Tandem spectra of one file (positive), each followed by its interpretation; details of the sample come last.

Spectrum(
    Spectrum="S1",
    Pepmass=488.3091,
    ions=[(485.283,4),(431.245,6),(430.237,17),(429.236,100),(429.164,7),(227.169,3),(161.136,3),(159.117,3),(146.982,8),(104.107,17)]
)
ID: Probably LPC O-15:1, C23H48NO6P, as [M+Na]+. Retention time: 5.6 min.
Peak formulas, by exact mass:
  m/z 104.107 C5H14NO+
  m/z 429.236 C20H39NaO6P+

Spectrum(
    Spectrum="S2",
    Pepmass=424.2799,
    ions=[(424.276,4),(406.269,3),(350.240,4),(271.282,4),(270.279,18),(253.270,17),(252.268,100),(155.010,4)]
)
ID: Likely formula C20H42NO6P ([M+H]+, ion C20H43NO6P+). Class: Glycerophospholipids. Retention time: 5.7 min.
Peak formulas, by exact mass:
  m/z 155.010 C3H8O5P+
  m/z 252.268 C17H34N+
  m/z 270.279 C17H36NO+
  m/z 424.276 C20H43NO6P+ (precursor)

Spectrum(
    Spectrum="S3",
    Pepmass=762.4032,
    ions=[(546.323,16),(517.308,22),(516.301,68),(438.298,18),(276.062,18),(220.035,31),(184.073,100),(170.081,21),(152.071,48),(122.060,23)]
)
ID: Mass differences fit C12H20O10 to 438.298. Low-mass fragments fit 152.071 C8H10NO2+. No confident formula. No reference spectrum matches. Retention time: 5.7 min.

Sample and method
Source given for the study: animalia
MS platform: maXis
Preparation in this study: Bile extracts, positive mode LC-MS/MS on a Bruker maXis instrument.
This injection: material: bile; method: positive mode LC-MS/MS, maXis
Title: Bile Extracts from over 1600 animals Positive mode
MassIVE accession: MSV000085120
